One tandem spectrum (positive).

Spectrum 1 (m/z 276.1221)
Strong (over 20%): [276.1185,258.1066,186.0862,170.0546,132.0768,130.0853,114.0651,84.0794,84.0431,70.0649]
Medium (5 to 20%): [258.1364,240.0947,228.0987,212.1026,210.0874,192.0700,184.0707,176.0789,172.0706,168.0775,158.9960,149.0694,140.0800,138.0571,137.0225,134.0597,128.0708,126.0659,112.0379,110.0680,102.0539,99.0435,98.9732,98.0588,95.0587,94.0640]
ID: Tentative composition C15H18NO4+. The call may need more than this one scan. tR 16 s.
Assigned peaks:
- 276.1185 = C15H18NO4+ (precursor)
- 228.0987 = C14H14NO2+ (loss of CH4O2)
- 137.0225 = C7H5O3+ (loss of C8H13NO)
- 134.0597 = C8H8NO+ (loss of C7H10O3)
- 130.0853 = C6H12NO2+ (loss of C9H6O2)
- 128.0708 = C6H10NO2+ (loss of C9H8O2)
- 112.0379 = C5H6NO2+ (loss of C10H12O2)
- 102.0539 = C4H8NO2+ (loss of C11H10O2)
- 99.0435 = C5H7O2+ (loss of C10H11NO2)
- 98.0588 = C5H8NO+ (loss of C10H10O3)
- 94.0640 = C6H8N+ (loss of C9H10O4)
- 84.0794 = C5H10N+ (loss of C10H8O4)
- 84.0431 = C4H6NO+ (loss of C11H12O3)
- 70.0649 = C4H8N+

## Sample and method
Organism or sample type: Mus musculus
Mass spectrometer: maXis
Time: day 1 of C21
Genotype: TH-Cre
Treatment: activating DREADD virus with C21
Material: feces
